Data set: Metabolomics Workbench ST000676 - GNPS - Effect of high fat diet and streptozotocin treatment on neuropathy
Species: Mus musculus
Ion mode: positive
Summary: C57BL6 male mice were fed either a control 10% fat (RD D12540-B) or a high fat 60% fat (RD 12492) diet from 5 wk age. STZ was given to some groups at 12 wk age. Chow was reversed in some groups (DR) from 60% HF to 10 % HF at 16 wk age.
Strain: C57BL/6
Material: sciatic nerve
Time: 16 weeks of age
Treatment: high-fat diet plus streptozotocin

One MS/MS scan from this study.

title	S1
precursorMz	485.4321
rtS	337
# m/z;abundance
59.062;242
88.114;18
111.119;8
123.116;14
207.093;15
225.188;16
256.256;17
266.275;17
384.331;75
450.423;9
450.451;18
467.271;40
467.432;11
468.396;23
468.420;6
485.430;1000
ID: The ion is C28H57N2O4+. Another ion of the same compound would help confirm this.
